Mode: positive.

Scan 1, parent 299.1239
57.0337 (14%) = C3H5O+; 57.0701 (8%) = C4H9+; 71.0492 (40%) = C4H7O+; 80.0495 (9%) = C5H6N+; 84.0809 (10%) = C5H10N+; 87.0439 (36%) = C4H7O2+; 91.0570 (9%); 98.9843 (51%); 108.0446 (14%) = C6H6NO+; 138.9298 (8%); 145.0861 (94%) = C7H13O3+; 148.0755 (10%) = C9H10NO+; 150.0546 (9%) = C8H8NO2+; 155.0104 (100%); 160.0396 (8%) = C9H6NO2+; 160.0757 (11%) = C10H10NO+; 176.0701 (8%) = C10H10NO2+; 178.0859 (22%) = C10H12NO2+; 194.0815 (40%) = C10H12NO3+; 221.0921 (23%) = C11H13N2O3+ (loss of C2H6O3); 222.0757 (55%) = C11H12NO4+ (loss of C2H7NO2); 225.0518 (20%); 236.0918 (13%) = C12H14NO4+ (loss of CH5NO2); 239.1023 (36%) = C11H15N2O4+ (loss of C2H4O2); 246.0755 (22%) = C13H12NO4+ (loss of 2 H2O + NH3); 263.1009 (8%); 264.0863 (56%) = C13H14NO5+ (loss of H2O + NH3); 266.9987 (14%); 283.0287 (8%)
-> The ion is C13H19N2O6+. This scan alone may not settle the call. Confidence 0.92. tR 177 s.

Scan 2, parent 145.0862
57.0338 (47%) = C3H5O+ (loss of C4H8O2); 62.9292 (21%); 71.0492 (100%) = C4H7O+ (loss of C3H6O2); 72.0443 (11%); 72.0808 (8%); 89.0598 (37%) = C4H9O2+ (loss of C3H4O); 100.0758 (16%); 100.1119 (61%); 121.9664 (62%); 145.0859 (60%) = C7H13O3+ (precursor)
-> Tentative composition C7H13O3+. The call may need more than this one scan. Confidence 0.70. tR 183 s.
Structure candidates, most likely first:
  1-butyrylglycerol, CCCC(=O)OCC(O)CO as [M+H-H2O]+, p=0.30
  [(2R)-oxiran-2-yl]methyl butanoate, CCCC(=O)OCC1CO1 as [M+H]+, p=0.03
  other, p=0.67

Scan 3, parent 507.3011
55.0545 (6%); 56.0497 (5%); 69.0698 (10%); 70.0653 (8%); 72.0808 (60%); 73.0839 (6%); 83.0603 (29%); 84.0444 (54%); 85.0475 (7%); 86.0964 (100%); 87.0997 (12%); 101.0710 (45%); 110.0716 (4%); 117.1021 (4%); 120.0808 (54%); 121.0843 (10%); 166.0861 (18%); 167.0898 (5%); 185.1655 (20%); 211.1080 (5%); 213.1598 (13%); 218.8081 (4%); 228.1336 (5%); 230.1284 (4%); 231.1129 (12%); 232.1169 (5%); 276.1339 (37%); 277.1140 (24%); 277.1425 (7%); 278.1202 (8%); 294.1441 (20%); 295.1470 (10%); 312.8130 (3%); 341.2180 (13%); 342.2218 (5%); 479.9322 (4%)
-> Ion C25H40N5O6+, likely [M+H]+ of C25H39N5O6; structure open. Class: Polypeptides. The selected precursor is its M+1 isotope peak. Confidence 0.83. tR 247 s.

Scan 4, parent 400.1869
60.0446 (14%) = C2H6NO+; 70.0651 (10%) = C4H8N+; 71.0855 (6%) = C5H11+; 83.0488 (3%); 86.0964 (7%) = C5H12N+; 87.0552 (15%) = C3H7N2O+; 91.0662 (5%); 101.0599 (4%) = C5H9O2+; 107.0497 (2%); 111.0443 (5%) = C6H7O2+; 116.0707 (3%); 120.0808 (100%) = C8H10N+; 129.0544 (4%); 134.0959 (3%); 144.0809 (17%) = C10H10N+; 147.0651 (3%); 162.0914 (22%) = C10H12NO+; 166.0863 (9%) = C9H12NO2+; 176.1804 (3%); 190.2354 (3%); 202.2412 (2%); 207.1131 (90%) = C11H15N2O2+; 235.1084 (23%) = C12H15N2O3+
-> Likely Ser-Phe-Phe, NC(CO)C(=O)NC(Cc1ccccc1)C(=O)NC(Cc1ccccc1)C(=O)O or a close isomer (C21H25N3O5, [M+H]+). Confidence 0.77. tR 257 s.
Structure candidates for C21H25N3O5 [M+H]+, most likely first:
  Ser-Phe-Phe, NC(CO)C(=O)NC(Cc1ccccc1)C(=O)NC(Cc1ccccc1)C(=O)O, p=0.77
  other, p=0.23

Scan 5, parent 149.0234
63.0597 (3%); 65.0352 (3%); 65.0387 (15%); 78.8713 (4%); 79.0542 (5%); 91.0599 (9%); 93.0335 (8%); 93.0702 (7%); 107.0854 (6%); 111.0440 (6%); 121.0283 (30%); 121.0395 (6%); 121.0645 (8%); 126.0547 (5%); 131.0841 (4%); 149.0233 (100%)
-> The ion is C8H5O3+. tR 273 s.

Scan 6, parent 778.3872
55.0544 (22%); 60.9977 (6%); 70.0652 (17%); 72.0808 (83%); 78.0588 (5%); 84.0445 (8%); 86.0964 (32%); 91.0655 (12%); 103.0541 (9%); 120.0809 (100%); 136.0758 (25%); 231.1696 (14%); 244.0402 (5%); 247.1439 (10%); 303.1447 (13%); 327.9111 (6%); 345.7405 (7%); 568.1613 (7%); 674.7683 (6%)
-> Fragments with one fitting formula: 136.0758 C8H10NO+, 120.0809 C8H10N+, 103.0541 C8H7+, 86.0964 C5H12N+, 84.0445 C4H6NO+, 72.0808 C4H10N+, 70.0652 C4H8N+, 55.0544 C4H7+. Often a marker: 136.0758 (tyrosine immonium), 120.0809 (phenylalanine immonium), 86.0964 (leucine or isoleucine immonium); isomers are possible. tR 276 s.

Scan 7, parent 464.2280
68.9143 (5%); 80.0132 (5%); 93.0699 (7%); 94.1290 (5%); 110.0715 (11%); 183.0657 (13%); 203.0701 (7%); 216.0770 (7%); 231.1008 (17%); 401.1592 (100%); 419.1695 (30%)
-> Precursor loses C2H7N to 419.1695. Fragments with one fitting formula: 110.0715 C5H8N3+, 93.0699 C7H9+, 80.0132 C4H2NO+. tR 288 s.

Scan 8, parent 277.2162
53.0388 (15%) = C4H5+; 55.0182 (6%) = C3H3O+; 55.0546 (21%) = C4H7+; 57.0701 (8%) = C4H9+; 67.0543 (47%) = C5H7+; 69.0699 (24%) = C5H9+; 71.0854 (9%) = C5H11+; 79.0543 (40%) = C6H7+; 81.0335 (55%) = C5H5O+; 81.0699 (52%) = C6H9+; 83.0492 (8%) = C5H7O+; 83.0854 (8%) = C6H11+; 91.0639 (18%); 93.0699 (46%) = C7H9+; 95.0493 (32%) = C6H7O+; 95.0856 (18%) = C7H11+; 99.0809 (5%) = C6H11O+; 105.0699 (20%) = C8H9+; 107.0854 (26%) = C8H11+; 109.1011 (11%) = C8H13+; 119.0854 (13%) = C9H11+; 121.1012 (14%) = C9H13+; 131.0852 (10%) = C10H11+; 133.1012 (17%) = C10H13+; 135.1171 (9%) = C10H15+; 143.0856 (6%) = C11H11+; 147.1169 (11%) = C11H15+; 149.1325 (12%) = C11H17+; 151.1118 (30%) = C10H15O+; 161.1326 (10%) = C12H17+; 165.1275 (8%) = C11H17O+; 171.1164 (7%); 189.8951 (5%); 231.2112 (8%) = C17H27+ (loss of CH2O2); 259.2056 (6%) = C18H27O+ (loss of H2O); 277.2163 (100%) = C18H29O2+ (precursor)
-> The ion is C18H29O2+. Class: Fatty Acyls. This scan alone may not settle the call. Confidence 0.98. tR 493 s.

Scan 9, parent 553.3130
55.0544 (13%) = C4H7+; 57.0337 (17%) = C3H5O+; 61.0285 (4%) = C2H5O2+; 67.0544 (8%) = C5H7+; 69.0699 (24%) = C5H9+; 81.0697 (14%) = C6H9+; 83.0855 (8%) = C6H11+; 86.0965 (5%); 95.0854 (12%) = C7H11+; 97.1013 (5%) = C7H13+; 117.0546 (100%) = C5H9O3+; 155.0102 (4%); 179.0106 (5%) = C5H8O5P+; 184.0740 (6%); 242.1216 (4%); 311.2558 (4%); 337.2154 (4%); 339.2889 (50%) = C21H39O3+; 517.2961 (18%)
-> Tentative composition C26H50O10P+. tR 522 s.

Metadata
Organism: Mus musculus
Instrument: Q Exactive
Preparation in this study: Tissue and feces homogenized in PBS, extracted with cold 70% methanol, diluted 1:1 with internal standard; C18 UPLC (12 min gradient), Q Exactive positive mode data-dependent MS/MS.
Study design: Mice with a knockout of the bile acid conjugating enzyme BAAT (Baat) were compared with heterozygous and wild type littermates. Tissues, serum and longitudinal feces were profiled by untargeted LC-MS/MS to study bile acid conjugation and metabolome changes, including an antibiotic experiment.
Genotype: heterozygous Baat knockout
Material: feces
Extract: 70% methanol
Dataset: BAAT knockout mouse metabolome
Tags: Mouse, bile acid, BAAT
MassIVE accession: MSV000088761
